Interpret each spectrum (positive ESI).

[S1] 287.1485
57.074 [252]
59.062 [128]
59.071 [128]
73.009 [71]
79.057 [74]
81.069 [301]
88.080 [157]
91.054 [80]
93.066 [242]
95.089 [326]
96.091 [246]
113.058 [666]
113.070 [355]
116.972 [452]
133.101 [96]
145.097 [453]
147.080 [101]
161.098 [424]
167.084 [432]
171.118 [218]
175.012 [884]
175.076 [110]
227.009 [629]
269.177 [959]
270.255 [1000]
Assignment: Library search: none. No formula scored well. Low-mass fragments fit 171.118 C13H15+, 145.097 C6H13N2O2+. It comes off at 63 s.

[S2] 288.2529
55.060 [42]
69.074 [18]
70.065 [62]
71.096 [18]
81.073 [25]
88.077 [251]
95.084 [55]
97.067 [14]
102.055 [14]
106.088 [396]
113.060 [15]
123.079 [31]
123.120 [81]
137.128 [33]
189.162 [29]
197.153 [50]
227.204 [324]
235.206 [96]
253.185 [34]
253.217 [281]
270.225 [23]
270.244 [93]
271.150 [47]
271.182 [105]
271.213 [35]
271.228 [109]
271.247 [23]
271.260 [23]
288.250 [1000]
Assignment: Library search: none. No formula scored well. Neutral losses: NH3 to 271.228, H2O to 270.244, H2O + NH3 to 253.217. Low-mass fragments fit 106.088 C4H12NO2+, 88.077 C4H10NO+, 70.065 C4H8N+. Often a marker: 70.065 (proline immonium); isomers are possible. It comes off at 61 s.

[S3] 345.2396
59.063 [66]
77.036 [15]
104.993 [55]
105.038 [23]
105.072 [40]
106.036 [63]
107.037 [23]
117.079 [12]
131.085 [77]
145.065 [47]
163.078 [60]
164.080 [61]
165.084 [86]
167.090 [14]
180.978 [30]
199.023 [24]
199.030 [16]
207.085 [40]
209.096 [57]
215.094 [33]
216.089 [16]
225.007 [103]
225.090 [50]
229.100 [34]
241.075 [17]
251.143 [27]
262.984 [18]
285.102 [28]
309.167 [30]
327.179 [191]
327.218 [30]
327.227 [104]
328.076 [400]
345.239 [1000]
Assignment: Ion formula probably C20H34NaO3+. This ion alone may not settle the call. It comes off at 61 s.

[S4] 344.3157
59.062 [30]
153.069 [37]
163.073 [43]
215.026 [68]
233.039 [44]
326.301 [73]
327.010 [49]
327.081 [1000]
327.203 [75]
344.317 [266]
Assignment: Ion formula probably C20H42NO3+. The call may need more than this one scan. Much of the strong signal is not assigned to this ion. It comes off at 67 s.

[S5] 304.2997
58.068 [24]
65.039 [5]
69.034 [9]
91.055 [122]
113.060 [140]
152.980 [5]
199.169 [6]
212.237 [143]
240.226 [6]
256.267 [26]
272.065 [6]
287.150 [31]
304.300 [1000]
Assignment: Benzododecinium, CCCCCCCCCCCC[N+](C)(C)Cc1ccccc1 or a close isomer (C21H38N, [M]+). This scan alone may not settle the call. It comes off at 66 s.
Annotated peaks: m/z 304.300 precursor | m/z 212.237 C14H30N+ | m/z 91.055 C7H7+
Possible structures for C21H38N [M]+ (probability): Benzododecinium, CCCCCCCCCCCC[N+](C)(C)Cc1ccccc1 (0.92) | other (0.08)

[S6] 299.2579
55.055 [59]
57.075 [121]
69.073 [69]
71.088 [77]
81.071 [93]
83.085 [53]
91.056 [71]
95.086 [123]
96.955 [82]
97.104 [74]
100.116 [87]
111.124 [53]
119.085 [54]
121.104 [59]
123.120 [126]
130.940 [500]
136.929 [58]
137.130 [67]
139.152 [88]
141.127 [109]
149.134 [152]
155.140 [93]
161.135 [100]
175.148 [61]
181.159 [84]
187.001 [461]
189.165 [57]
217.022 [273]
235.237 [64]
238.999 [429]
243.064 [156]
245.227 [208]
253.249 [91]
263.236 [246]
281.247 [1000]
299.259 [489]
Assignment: Likely formula C18H34O3 ([M+H]+, ion C18H35O3+). It comes off at 66 s.

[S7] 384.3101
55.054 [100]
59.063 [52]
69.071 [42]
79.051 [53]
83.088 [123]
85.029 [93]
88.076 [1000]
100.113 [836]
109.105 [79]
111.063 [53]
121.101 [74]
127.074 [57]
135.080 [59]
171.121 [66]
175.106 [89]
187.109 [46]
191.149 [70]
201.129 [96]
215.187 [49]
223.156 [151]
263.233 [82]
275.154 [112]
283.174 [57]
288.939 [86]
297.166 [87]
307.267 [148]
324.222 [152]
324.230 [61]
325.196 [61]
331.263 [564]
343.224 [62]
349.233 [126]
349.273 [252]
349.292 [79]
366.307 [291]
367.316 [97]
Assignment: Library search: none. Formula candidates: C22H42NO4+ (score 0.71, explains 52%). Top candidate: [M+H]+ of C22H41NO4. If C22H42NO4+: peaks explained: 349.273 C22H37O3+, 331.263 C22H35O2+, 201.129 C14H17O+, 135.080 C9H11O+, 121.101 C9H13+, 100.113 C6H14N+, 88.076 C4H10NO+, 85.029 C4H5O2+, 69.071 C5H9+, 55.054 C4H7+. Neutral losses: H2O + NH3 to 349.273. It comes off at 56 s.

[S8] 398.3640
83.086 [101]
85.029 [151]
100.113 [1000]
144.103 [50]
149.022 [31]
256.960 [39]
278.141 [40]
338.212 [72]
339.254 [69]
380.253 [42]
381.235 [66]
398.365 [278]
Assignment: Likely formula C24H47NO3 ([M+H]+, ion C24H48NO3+). It comes off at 67 s.
Annotated peaks: m/z 398.365 precursor | m/z 144.103 C7H14NO2+ | m/z 100.113 C6H14N+ | m/z 85.029 C4H5O2+ | m/z 83.086 C6H11+

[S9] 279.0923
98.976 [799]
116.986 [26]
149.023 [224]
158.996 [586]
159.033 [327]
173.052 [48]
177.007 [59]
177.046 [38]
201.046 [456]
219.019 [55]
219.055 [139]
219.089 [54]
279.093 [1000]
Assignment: Reads as metal adduct ion. It comes off at 58 s.

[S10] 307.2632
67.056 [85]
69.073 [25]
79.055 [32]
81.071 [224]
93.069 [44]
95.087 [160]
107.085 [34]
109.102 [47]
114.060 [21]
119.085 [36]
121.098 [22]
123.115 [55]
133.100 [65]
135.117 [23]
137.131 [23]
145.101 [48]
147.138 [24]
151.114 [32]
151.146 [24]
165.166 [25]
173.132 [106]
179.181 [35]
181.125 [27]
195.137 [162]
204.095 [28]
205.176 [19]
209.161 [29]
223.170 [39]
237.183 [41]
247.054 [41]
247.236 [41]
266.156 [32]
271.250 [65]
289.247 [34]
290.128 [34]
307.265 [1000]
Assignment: Ion formula C20H35O2+; adduct and structure open. It comes off at 66 s.

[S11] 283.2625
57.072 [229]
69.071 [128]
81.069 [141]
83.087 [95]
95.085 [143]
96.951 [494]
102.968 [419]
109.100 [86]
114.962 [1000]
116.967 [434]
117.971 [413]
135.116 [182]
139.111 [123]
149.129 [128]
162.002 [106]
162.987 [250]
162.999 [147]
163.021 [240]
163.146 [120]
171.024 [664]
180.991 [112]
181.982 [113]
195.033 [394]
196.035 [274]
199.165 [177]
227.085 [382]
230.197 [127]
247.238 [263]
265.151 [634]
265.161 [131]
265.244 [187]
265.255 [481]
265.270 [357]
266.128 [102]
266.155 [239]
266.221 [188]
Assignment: Ion formula probably C18H35O2+. May be an in-source fragment. Much of the strong signal is not assigned to this ion. It comes off at 66 s.

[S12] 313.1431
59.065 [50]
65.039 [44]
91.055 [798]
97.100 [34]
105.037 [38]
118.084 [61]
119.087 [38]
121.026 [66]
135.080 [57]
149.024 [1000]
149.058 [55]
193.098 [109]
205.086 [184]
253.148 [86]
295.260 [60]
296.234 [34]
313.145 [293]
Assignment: Likely Benzyl butyl phthalate, CCCCOC(=O)c1ccccc1C(=O)OCc1ccccc1 or a close isomer (C19H20O4, [M+H]+). It comes off at 66 s.
Annotated peaks: m/z 313.145 precursor | m/z 205.086 C12H13O3+ | m/z 149.024 C8H5O3+ | m/z 135.080 C9H11O+ | m/z 91.055 C7H7+ | m/z 65.039 C5H5+
Possible structures for C19H20O4 [M+H]+ (probability): Benzyl butyl phthalate, CCCCOC(=O)c1ccccc1C(=O)OCc1ccccc1 (0.43) | other (0.57)

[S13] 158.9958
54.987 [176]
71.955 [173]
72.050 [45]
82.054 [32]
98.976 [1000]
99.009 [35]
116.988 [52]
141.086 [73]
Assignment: Reads as inorganic or metal-containing ion. It comes off at 66 s.

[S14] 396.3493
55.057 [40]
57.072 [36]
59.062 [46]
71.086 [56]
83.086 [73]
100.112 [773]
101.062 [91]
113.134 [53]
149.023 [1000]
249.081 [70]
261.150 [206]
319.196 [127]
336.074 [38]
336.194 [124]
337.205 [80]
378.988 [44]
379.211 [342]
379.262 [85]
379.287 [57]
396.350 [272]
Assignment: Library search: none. No formula scored well. Low-mass fragments fit 100.112 C6H14N+, 83.086 C6H11+, 71.086 C5H11+. It comes off at 57 s.

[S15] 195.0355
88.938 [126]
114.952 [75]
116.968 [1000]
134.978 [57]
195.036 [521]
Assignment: Reads as inorganic or metal-containing ion. It comes off at 60 s.

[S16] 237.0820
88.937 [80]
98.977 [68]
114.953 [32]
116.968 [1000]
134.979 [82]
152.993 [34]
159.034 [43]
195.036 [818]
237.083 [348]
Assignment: Reads as calcium adduct ion (CaC8H21O3S+). It comes off at 61 s.

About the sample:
Organism or sample type: Homo sapiens
This injection: method: positive mode QTOF; material: cultured liver cells; strain: HepG2
Dataset: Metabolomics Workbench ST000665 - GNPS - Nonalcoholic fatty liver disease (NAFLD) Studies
Keywords: Metabolomics Workbench, ST000665, MS analysis
MassIVE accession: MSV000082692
